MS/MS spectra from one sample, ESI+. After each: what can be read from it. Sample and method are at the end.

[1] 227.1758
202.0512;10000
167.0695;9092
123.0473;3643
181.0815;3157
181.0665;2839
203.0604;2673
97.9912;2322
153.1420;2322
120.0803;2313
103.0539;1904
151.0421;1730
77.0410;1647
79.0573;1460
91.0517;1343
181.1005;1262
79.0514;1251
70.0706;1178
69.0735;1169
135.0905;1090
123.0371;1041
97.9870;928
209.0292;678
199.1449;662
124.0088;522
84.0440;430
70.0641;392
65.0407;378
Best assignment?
Not annotated. Retention time: 594 s.

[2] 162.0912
77.0393;10000 (C6H5+ loss of C4H7NO)
103.0536;9897 (C8H7+ loss of C2H5NO)
120.0785;9199
91.0529;4346
93.0670;2998
65.0407;1096
51.0246;971
92.0517;931
102.0431;785
71.9514;659
62.9819;616
53.0453;424
51.0307;416
Annotation?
Ion formula probably C10H12NO+. The call may need more than this one scan. (p = 0.78). Retention time: 598 s.

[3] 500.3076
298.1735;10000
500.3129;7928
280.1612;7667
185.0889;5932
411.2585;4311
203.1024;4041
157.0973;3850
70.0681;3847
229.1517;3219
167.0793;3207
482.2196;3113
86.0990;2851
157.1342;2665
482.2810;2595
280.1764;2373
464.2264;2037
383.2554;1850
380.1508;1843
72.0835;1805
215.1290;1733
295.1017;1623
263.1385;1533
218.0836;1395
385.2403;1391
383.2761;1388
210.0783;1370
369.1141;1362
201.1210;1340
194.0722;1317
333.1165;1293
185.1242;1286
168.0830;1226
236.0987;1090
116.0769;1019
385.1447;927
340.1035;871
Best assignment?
Fragments with one fitting formula: 157.1342 C8H17N2O+. Retention time: 594 s.

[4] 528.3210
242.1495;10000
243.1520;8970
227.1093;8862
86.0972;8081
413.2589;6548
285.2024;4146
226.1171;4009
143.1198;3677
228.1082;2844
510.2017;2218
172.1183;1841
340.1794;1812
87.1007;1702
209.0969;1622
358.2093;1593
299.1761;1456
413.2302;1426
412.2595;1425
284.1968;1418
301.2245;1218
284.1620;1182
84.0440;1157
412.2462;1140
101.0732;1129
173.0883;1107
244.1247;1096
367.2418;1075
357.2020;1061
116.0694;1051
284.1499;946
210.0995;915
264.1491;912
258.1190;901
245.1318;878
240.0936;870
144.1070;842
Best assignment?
C24H43N6O7+; most likely C24H42N6O7 as [M+H]+. No structure assigned. What was isolated is the M+1 isotope of that ion. (p = 0.80). Retention time: 593 s.

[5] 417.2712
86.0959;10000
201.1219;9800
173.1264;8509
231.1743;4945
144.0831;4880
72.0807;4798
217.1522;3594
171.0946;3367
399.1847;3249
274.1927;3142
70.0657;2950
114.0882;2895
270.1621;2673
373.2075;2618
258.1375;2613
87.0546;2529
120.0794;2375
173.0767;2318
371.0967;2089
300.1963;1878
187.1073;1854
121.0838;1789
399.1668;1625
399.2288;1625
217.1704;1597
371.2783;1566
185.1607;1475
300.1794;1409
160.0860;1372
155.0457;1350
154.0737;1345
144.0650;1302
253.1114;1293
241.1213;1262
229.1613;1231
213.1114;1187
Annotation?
Ion formula probably C19H37N4O6+. Retention time: 595 s.

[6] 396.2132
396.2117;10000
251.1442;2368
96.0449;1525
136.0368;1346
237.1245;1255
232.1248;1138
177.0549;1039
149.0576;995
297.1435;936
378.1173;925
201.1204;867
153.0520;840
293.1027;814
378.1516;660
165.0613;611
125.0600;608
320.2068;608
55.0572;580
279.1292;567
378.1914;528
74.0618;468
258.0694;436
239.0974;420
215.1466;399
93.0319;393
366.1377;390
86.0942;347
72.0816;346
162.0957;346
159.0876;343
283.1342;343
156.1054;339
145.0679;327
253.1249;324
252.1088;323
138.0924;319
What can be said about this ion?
Fragments with one fitting formula: 138.0924 C8H12NO+, 72.0816 C4H10N+. Retention time: 595 s.

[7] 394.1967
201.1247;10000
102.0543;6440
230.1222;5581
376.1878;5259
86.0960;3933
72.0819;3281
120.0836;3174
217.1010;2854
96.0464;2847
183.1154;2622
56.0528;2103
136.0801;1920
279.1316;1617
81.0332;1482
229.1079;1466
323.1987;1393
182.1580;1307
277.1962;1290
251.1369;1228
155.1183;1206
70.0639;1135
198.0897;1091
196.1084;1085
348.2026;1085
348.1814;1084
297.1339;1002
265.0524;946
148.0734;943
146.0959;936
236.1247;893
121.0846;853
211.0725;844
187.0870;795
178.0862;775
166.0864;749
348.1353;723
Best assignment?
Losses from the precursor: H2O to 376.1878. Fragments with one fitting formula: 102.0543 C4H8NO2+, 86.0960 C5H12N+, 72.0819 C4H10N+. Retention time: 597 s.

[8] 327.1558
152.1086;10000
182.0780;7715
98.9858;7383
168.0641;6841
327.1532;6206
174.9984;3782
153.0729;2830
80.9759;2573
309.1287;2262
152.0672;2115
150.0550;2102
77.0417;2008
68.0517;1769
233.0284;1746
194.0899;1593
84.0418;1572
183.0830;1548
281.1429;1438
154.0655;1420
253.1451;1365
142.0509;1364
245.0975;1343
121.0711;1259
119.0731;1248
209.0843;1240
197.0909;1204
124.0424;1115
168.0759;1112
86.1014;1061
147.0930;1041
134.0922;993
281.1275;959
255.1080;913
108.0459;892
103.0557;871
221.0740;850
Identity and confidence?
Losses from the precursor: C6H12O6 to 147.0930. Fragments with one fitting formula: 142.0509 C6H8NO3+. Retention time: 593 s.

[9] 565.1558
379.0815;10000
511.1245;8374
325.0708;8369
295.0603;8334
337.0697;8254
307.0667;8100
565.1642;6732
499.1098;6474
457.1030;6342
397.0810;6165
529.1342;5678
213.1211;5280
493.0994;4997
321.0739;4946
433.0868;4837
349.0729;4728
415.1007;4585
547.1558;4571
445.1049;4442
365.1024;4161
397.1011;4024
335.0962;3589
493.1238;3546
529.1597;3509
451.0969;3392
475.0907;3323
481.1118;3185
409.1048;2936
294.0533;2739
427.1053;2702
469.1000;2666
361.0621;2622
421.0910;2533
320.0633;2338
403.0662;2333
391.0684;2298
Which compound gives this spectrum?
Losses from the precursor: 2 H2O to 529.1342, 3 H2O to 511.1245. Retention time: 595 s.

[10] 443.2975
443.2971;10000 (C20H39N6O5+ (precursor))
86.0972;1586 (C5H12N+)
271.1743;1296 (C7H23N6O5+)
175.1154;1061
158.0948;574
70.0670;438
116.0739;434
128.1081;396 (C7H14NO+)
229.1250;386
328.2074;341
144.1120;323
72.0817;320 (C4H10N+)
156.1097;319
138.0924;237 (C8H12NO+)
214.1243;236 (C14H16NO+)
399.1653;215
229.1145;183
282.1862;181
156.1226;168
215.1334;158
60.0618;156
328.1664;146
73.0890;138
251.1797;128
236.1002;124 (C6H14N5O5+)
229.0652;122
197.0884;113 (C4H13N4O5+)
425.2855;111 (C20H37N6O4+ loss of H2O)
183.1105;109
158.0613;101 (C10H8NO+)
87.0428;100
148.0770;98 (C9H10NO+)
275.1143;89
228.0230;81
98.0995;80
213.0959;78
Which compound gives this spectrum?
C20H39N6O5+; most likely C20H38N6O5 as [M+H]+. No structure assigned. (p = 0.74). Retention time: 597 s.
Possible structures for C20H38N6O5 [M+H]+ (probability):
Leupeptin acid, CC(=O)NC(CC(C)C)C(=O)NC(CC(C)C)C(=O)NC(CCCN=C(N)N)C(=O)O 0.38
something else 0.62

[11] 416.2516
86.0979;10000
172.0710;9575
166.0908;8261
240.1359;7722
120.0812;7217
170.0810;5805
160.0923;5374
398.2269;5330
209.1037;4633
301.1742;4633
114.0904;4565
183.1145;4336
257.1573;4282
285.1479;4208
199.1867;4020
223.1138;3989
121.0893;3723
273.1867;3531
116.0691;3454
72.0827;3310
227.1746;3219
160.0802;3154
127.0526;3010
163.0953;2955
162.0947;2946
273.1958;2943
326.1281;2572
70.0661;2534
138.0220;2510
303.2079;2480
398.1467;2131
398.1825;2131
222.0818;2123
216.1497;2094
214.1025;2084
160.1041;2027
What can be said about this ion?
Fragments with one fitting formula: 172.0710 C6H10N3O3+, 120.0812 C8H10N+, 70.0661 C4H8N+. Retention time: 594 s.

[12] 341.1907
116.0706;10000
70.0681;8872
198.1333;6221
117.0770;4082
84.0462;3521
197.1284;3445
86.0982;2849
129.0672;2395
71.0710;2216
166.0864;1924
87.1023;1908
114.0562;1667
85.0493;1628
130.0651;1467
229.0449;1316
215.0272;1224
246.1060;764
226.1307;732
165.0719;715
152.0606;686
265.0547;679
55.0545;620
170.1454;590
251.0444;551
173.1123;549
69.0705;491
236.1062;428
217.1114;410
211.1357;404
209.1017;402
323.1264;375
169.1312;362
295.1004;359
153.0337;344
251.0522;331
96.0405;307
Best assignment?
Ion formula probably C16H26N3O5+. What was isolated is the M+1 isotope of that ion. Retention time: 597 s.

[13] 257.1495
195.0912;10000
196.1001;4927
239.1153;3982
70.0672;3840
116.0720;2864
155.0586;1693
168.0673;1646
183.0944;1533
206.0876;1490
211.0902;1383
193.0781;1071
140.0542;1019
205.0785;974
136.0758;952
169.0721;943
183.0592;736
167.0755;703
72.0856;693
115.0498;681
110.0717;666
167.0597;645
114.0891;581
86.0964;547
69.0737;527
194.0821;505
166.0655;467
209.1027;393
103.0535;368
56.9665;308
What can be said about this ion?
Ion formula probably C12H21N2O4+. Much of the strong signal is not assigned to this ion. Retention time: 596 s.

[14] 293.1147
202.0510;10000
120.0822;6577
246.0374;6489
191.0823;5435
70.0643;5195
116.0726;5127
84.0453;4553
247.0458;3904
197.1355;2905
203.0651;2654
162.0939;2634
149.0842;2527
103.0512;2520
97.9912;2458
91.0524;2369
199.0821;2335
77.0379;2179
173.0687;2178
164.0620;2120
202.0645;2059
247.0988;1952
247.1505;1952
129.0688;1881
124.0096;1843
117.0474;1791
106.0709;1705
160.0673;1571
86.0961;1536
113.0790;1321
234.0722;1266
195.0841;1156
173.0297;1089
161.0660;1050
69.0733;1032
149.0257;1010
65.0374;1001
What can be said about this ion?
Losses from the precursor: C3H9NO2 to 202.0510. Fragments with one fitting formula: 86.0961 C5H12N+, 84.0453 C4H6NO+, 70.0643 C4H8N+. Retention time: 597 s.

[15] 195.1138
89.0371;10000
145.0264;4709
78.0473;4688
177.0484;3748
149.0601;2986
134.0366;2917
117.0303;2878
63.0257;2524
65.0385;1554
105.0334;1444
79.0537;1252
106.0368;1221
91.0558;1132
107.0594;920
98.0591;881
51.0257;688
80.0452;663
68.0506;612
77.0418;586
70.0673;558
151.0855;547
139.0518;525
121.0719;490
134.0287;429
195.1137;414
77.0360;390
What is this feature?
Ion formula probably C10H15N2O2+. The call may need more than this one scan. Retention time: 593 s.

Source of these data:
Source given for the study: vinegar
Mass spectrometer: Agilent 5977B,  TripleTOF5600
Material: commercial vinegar
Data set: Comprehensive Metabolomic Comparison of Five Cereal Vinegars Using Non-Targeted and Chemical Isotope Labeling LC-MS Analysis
